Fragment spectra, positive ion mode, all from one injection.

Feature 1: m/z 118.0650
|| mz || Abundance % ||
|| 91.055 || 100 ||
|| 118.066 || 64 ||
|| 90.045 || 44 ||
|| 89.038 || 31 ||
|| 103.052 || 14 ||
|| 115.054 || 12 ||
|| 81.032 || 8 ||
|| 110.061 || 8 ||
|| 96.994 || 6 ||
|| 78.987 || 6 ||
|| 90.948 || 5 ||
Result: The ion is C8H8N+. This scan alone may not settle the call. Retention time: 2.0 min.

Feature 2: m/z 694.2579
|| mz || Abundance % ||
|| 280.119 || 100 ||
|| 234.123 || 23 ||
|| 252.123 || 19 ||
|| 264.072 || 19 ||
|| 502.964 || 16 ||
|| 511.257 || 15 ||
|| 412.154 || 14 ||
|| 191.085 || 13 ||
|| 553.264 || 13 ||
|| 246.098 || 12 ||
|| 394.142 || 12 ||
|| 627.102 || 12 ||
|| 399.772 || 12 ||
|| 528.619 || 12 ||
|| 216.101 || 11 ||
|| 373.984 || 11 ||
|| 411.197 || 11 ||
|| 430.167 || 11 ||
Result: Tentative composition C29H44NO18+. This scan alone may not settle the call. Estimated probability 0.78. Retention time: 1.4 min.
Fragment ions: 191.085 C15H11+; 216.101 C13H14NO2+; 246.098 C10H16NO6+; 252.123 C13H18NO4+; 264.072 C9H14NO8+; 280.119 C14H18NO5+; 373.984 C8H8NO16+; 553.264 C28H41O11+

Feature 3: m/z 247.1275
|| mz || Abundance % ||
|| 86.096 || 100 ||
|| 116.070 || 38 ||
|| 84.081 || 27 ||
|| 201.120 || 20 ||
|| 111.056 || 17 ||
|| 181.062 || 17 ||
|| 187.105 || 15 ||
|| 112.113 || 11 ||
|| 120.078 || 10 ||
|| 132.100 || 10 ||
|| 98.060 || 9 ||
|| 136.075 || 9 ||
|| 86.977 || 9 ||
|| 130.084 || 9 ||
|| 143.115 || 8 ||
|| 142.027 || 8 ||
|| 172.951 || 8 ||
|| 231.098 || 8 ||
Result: Tentative composition C10H19N2O5+. This scan alone may not settle the call. Estimated probability 0.79. Retention time: 1.4 min.
Fragment ions: 84.081 C5H10N+; 86.096 C5H12N+; 98.060 C5H8NO+; 111.056 C5H7N2O+; 116.070 C5H10NO2+; 136.075 C8H10NO+; 231.098 C9H15N2O5+ loss of CH4
Possible structures for C10H18N2O5 [M+H]+ (probability): aspartylleucine, CC(C)CC(NC(=O)C(N)CC(=O)O)C(=O)O 11%; Asp-Ile, CCC(C)C(NC(=O)C(N)CC(=O)O)C(=O)O 4%; Leu-Asp, CC(C)CC(N)C(=O)NC(CC(=O)O)C(=O)O 3%; something else 82%

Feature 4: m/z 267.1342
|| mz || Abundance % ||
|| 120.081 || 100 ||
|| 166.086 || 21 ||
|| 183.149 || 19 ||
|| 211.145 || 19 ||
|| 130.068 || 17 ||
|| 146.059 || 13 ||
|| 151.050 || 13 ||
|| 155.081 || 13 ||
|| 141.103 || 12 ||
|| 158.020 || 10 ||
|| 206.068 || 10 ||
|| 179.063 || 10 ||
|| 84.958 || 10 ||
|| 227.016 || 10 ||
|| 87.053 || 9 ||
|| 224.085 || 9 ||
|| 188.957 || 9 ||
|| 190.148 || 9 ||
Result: Tentative composition C13H19N2O4+. Class: Carboxylic acids and derivatives. Estimated probability 0.54. Retention time: 2.0 min.
Fragment ions: 120.081 C8H10N+; 146.059 C9H8NO+; 151.050 C7H7N2O2+; 155.081 C7H11N2O2+; 166.086 C9H12NO2+; 183.149 C10H19N2O+ loss of C3O3; 206.068 C10H10N2O3+•; 211.145 C11H19N2O2+ loss of C2O2

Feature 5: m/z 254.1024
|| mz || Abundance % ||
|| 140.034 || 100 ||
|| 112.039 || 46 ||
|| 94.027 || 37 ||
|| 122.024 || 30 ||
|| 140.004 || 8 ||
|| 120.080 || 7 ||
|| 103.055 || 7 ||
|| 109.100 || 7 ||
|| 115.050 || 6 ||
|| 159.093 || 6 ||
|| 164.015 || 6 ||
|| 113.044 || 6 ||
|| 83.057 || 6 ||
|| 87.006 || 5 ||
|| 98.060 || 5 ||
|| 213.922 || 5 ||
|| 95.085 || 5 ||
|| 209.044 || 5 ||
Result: Likely formula C12H15NO5 ([M+H]+, ion C12H16NO5+). Estimated probability 0.87. Retention time: 2.0 min.
Fragment ions: 95.085 C7H11+; 98.060 C5H8NO+; 112.039 C5H6NO2+; 120.080 C8H10N+; 122.024 C6H4NO2+; 140.034 C6H6NO3+; 209.044 C10H9O5+ loss of C2H7N

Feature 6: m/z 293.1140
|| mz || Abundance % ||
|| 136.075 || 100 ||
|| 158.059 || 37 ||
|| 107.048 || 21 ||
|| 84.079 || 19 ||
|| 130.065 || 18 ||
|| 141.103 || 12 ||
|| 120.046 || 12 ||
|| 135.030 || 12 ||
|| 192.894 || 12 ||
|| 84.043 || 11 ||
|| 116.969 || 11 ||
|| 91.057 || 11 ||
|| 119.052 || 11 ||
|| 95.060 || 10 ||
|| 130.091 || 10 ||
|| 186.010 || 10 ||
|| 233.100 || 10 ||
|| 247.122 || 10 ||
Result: Tentative composition C14H17N2O5+. Class: Carboxylic acids and derivatives. Estimated probability 0.56. Retention time: 1.4 min.
Fragment ions: 84.043 C4H6NO+; 95.060 C5H7N2+; 130.065 C9H8N+; 135.030 C4H7O5+; 136.075 C8H10NO+; 158.059 C10H8NO+
Possible structures for C14H18N2O6 [M+H-H2O]+ (probability): tyrosylglutamic acid, NC(Cc1ccc(O)cc1)C(=O)NC(CCC(=O)O)C(=O)O 15%; alpha-Glutamyl-Tyrosine, NC(CCC(=O)O)C(=O)NC(Cc1ccc(O)cc1)C(=O)O 3%; something else 82%

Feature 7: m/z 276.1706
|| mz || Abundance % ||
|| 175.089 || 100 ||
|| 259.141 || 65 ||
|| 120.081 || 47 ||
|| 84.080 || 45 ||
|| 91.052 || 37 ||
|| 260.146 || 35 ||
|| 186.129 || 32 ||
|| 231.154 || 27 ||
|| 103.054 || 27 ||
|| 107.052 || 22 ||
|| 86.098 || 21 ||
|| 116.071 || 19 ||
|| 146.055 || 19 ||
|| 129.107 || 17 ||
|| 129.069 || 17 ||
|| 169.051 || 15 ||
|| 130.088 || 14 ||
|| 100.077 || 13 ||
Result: Tentative composition C15H22N3O2+. Much of the strong signal is not assigned to this ion. Retention time: 1.4 min.

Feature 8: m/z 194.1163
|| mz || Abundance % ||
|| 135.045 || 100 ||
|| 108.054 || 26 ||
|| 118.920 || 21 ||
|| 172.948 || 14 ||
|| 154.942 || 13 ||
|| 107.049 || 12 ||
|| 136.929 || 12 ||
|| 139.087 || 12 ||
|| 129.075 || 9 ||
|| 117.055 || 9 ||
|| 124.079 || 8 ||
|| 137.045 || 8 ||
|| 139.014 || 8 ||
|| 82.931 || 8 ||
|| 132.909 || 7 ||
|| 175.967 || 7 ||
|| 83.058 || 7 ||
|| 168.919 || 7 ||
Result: The ion is C11H16NO2+. This scan alone may not settle the call. Retention time: 1.7 min.

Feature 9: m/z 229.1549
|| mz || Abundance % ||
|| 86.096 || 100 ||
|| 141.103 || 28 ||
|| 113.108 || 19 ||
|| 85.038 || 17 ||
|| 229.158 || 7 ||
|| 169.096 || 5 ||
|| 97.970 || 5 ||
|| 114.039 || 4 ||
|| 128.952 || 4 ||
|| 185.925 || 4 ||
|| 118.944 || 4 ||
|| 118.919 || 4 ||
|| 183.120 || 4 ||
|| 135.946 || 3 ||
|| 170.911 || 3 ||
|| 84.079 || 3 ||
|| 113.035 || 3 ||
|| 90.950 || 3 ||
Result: The ion is C11H21N2O3+. This scan alone may not settle the call. Estimated probability 0.93. Retention time: 1.6 min.
Fragment ions: 86.096 C5H12N+; 113.108 C6H13N2+; 141.103 C7H13N2O+ loss of C4H8O2; 169.096 C8H13N2O2+ loss of C3H8O

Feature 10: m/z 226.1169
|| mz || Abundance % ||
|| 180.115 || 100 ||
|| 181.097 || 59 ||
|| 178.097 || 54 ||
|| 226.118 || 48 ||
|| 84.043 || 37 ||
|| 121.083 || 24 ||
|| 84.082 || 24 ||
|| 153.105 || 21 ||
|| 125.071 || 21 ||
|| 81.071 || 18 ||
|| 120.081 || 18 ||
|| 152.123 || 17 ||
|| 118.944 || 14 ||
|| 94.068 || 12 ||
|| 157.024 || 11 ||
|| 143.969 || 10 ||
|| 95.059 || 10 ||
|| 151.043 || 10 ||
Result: By mass alone: 120.081 C8H10N+, 84.082 C5H10N+, 84.043 C4H6NO+. Retention time: 1.5 min.

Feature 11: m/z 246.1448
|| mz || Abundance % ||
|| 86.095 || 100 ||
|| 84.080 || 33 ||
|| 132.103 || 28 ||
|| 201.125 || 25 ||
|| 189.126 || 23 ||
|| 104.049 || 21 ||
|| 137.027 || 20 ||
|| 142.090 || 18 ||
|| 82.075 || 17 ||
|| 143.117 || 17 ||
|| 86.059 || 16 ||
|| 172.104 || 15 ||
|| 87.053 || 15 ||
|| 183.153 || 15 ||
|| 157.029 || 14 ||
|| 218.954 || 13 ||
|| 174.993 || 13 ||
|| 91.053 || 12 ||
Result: The ion is C10H20N3O4+. This scan alone may not settle the call. Much of the strong signal is not assigned to this ion. Retention time: 1.4 min.

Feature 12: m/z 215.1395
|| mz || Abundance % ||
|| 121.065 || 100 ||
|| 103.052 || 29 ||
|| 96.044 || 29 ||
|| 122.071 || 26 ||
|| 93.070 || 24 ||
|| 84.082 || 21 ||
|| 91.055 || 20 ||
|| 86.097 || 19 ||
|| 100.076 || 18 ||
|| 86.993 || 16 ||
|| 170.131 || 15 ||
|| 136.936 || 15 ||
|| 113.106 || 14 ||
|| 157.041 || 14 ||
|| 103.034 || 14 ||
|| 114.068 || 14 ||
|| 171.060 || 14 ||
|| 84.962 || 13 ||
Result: Tentative composition C10H19N2O3+. Retention time: 1.8 min.

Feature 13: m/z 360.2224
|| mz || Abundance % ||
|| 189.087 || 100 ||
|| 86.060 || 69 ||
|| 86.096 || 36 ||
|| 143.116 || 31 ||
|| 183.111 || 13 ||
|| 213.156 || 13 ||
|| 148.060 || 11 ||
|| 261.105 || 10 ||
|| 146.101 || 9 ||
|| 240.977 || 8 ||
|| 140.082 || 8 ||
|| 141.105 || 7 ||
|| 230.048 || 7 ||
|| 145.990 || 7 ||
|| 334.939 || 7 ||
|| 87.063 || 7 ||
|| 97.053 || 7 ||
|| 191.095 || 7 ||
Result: By mass alone: 140.082 C6H10N3O+, 86.096 C5H12N+, 86.060 C4H8NO+. Retention time: 1.5 min.

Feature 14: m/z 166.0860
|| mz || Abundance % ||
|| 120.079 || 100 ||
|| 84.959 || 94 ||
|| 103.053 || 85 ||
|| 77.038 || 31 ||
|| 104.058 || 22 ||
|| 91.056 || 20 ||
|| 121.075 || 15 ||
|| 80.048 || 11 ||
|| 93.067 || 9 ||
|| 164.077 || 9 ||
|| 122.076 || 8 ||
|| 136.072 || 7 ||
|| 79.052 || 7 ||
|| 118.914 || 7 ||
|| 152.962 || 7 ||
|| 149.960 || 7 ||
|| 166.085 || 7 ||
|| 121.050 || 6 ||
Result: The ion is C9H12NO2+. This scan alone may not settle the call. Retention time: 1.8 min.

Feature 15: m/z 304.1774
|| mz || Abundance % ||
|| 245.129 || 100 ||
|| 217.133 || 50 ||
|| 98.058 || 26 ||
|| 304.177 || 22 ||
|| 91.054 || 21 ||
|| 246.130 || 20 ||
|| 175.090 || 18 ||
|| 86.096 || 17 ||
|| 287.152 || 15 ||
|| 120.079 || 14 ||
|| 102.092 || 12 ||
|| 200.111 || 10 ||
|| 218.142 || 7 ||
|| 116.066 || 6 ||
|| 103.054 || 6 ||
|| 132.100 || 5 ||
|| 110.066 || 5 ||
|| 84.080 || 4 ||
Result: Likely N=C(N)NCCCC1NC(=O)C(Cc2ccccc2)NC1=O or a close isomer (C15H21N5O2, [M+H]+). Class: Carboxylic acids and derivatives. Estimated probability 0.72. Retention time: 1.9 min.
Fragment ions: 84.080 C5H10N+; 86.096 C5H12N+; 91.054 C7H7+; 102.092 C5H12NO+; 103.054 C8H7+; 217.133 C13H17N2O+ loss of C2H5N3O; 245.129 C14H17N2O2+ loss of CH5N3; 304.177 C15H22N5O2+ precursor
Possible structures for C15H21N5O2 [M+H]+ (probability): N=C(N)NCCCC1NC(=O)C(Cc2ccccc2)NC1=O 72%; something else 28%

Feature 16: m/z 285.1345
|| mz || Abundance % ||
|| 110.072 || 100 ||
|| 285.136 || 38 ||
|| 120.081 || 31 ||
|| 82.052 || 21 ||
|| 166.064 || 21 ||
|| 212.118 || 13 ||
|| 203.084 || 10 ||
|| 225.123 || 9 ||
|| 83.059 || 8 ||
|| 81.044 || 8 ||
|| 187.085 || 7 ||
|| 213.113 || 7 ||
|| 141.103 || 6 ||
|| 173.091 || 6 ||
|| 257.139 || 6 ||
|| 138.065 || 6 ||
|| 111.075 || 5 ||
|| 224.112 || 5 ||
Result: [M+H]+ of C15H16N4O2; a weak lead is CYCLO(-HIS-PHE), O=C1NC(Cc2cnc[nH]2)C(=O)NC1Cc1ccccc1 or something close to it. Class: Carboxylic acids and derivatives. Estimated probability 0.50. Retention time: 1.9 min.
Fragment ions: 81.044 C4H5N2+; 83.059 C4H7N2+; 110.072 C5H8N3+; 120.081 C8H10N+; 141.103 C7H13N2O+; 166.064 C12H8N+; 212.118 C13H14N3+ loss of C2H3NO2; 213.113 C12H13N4+ loss of C3H4O2; 257.139 C14H17N4O+ loss of CO; 285.136 C15H17N4O2+ precursor
Possible structures for C15H16N4O2 [M+H]+ (probability): CYCLO(-HIS-PHE), O=C1NC(Cc2cnc[nH]2)C(=O)NC1Cc1ccccc1 40%; something else 60%

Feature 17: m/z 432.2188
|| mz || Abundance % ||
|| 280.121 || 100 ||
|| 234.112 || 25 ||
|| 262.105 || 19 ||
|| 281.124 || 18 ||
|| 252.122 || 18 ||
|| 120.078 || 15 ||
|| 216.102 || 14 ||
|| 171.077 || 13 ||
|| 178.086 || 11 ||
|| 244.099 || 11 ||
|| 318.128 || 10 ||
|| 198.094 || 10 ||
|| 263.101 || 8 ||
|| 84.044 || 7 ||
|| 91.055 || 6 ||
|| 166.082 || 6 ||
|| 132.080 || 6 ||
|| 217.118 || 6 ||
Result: By mass alone: 132.080 C9H10N+, 91.055 C7H7+, 84.044 C4H6NO+. Retention time: 1.5 min.

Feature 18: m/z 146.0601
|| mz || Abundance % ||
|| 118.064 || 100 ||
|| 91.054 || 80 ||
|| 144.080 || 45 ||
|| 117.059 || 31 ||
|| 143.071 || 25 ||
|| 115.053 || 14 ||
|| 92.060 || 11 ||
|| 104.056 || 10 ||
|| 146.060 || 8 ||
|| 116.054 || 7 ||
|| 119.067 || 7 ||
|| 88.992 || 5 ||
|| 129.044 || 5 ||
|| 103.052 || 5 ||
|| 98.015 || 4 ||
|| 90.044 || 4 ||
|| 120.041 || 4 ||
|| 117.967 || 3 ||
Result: The ion is C9H8NO+. This scan alone may not settle the call. Retention time: 2.0 min.

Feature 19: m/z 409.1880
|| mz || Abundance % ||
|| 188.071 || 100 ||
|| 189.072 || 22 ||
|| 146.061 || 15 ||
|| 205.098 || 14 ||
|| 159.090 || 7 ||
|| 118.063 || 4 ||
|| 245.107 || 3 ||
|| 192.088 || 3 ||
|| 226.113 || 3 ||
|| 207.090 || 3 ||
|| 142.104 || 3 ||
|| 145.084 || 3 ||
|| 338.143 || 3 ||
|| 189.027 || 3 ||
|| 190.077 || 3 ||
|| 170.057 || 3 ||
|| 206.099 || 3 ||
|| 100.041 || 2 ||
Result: Likely formula C22H24N4O4 ([M+H]+, ion C22H25N4O4+). This scan alone may not settle the call. Estimated probability 0.89. Retention time: 2.1 min.
Fragment ions: 188.071 C11H10NO2+; 205.098 C11H13N2O2+
Possible structures for C22H24N4O4 [M+H]+ (probability): NCC(=O)NC(Cc1ccccc1)C(=O)NC(Cc1c[nH]c2ccccc12)C(=O)O 10%; something else 90%

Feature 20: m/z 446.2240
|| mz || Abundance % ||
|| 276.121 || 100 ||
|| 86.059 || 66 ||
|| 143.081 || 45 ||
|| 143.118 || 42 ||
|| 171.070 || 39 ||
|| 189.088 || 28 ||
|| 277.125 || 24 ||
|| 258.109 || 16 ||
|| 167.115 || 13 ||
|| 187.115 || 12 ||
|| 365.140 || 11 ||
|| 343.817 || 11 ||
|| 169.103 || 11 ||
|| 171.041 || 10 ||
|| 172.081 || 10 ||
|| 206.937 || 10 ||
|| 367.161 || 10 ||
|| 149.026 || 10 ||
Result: Likely formula C18H31N5O8 ([M+H]+, ion C18H32N5O8+). This scan alone may not settle the call. Estimated probability 0.90. Retention time: 1.6 min.
Fragment ions: 143.081 C6H11N2O2+; 143.118 C7H15N2O+; 171.041 C6H7N2O4+; 258.109 C10H16N3O5+; 367.161 C16H23N4O6+ loss of C2H9NO2

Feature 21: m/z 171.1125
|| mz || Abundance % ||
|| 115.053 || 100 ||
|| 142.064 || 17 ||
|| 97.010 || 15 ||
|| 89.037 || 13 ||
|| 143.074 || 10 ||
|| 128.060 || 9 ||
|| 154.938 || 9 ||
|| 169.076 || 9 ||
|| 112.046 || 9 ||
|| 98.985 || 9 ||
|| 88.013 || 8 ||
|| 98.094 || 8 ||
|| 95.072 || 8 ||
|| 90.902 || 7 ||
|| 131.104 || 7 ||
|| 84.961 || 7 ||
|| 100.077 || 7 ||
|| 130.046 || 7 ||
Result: Likely formula C8H14N2O2 ([M+H]+, ion C8H15N2O2+). Much of the strong signal is not assigned to this ion. Retention time: 2.0 min.

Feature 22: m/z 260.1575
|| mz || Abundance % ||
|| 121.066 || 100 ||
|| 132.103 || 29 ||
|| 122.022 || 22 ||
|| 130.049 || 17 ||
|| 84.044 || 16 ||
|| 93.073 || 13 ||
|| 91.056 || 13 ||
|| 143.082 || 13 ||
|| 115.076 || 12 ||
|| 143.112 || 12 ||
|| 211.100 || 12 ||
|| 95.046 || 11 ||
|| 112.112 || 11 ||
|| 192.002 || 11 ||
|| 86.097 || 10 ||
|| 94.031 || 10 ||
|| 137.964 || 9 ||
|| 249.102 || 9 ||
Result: By mass alone: 86.097 C5H12N+. Retention time: 1.9 min.

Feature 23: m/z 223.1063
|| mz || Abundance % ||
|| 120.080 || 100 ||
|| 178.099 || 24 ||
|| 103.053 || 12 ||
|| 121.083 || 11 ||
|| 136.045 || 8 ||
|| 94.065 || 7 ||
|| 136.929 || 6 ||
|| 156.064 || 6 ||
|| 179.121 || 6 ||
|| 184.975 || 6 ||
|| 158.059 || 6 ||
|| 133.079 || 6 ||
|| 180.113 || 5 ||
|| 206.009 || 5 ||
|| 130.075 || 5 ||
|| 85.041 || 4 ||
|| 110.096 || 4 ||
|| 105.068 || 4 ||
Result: Likely formula C11H14N2O3 ([M+H]+, ion C11H15N2O3+). This scan alone may not settle the call. Estimated probability 0.89. Retention time: 1.4 min.
Fragment ions: 94.065 C6H8N+; 103.053 C8H7+; 110.096 C7H12N+; 120.080 C8H10N+

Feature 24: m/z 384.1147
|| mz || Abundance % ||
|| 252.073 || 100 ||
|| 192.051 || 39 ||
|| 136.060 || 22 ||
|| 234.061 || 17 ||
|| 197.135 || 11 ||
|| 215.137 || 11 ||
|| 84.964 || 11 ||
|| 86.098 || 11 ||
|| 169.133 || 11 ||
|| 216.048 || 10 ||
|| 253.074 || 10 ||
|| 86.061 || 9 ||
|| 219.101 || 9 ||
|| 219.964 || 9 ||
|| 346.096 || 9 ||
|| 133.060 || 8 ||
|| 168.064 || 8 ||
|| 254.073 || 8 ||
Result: Likely S-N6-succinyladenosine, O=C(O)CC(Nc1ncnc2c1ncn2C1OC(CO)C(O)C1O)C(=O)O (C14H17N5O8, [M+H]+). Class: Purine nucleosides. Estimated probability 0.78. Retention time: 1.8 min.
Fragment ions: 133.060 C4H9N2O3+; 136.060 C4H10NO4+; 192.051 C7H6N5O2+; 216.048 C6H8N4O5+•; 252.073 C9H10N5O4+ (*n1cnc2c(NC(CC(=O)O)C(=O)O)ncnc21); 254.073 C5H12N5O7+
Possible structures for C14H17N5O8 [M+H]+ (probability): S-N6-succinyladenosine, O=C(O)CC(Nc1ncnc2c1ncn2C1OC(CO)C(O)C1O)C(=O)O 78%; something else 22%

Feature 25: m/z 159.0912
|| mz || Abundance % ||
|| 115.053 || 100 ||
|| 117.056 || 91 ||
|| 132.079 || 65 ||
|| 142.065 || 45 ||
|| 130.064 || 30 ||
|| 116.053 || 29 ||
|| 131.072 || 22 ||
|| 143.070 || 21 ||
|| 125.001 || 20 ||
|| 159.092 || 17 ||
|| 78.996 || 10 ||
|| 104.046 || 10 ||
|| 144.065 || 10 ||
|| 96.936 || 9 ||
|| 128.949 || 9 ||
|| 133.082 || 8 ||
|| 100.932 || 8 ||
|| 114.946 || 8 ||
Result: The ion is C10H11N2+. This scan alone may not settle the call. Retention time: 2.0 min.

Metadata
Source: Lactobacillus gasseri
MS platform: maXis
This injection: time: 72 h anaerobic incubation; method: polar C18 reverse phase, positive ESI, maXis Q-ToF; material: bacterial culture; medium: fecal culture medium with bile salts; strain: Lactobacillus gasseri EX336960VC13; extract: methanol
Project: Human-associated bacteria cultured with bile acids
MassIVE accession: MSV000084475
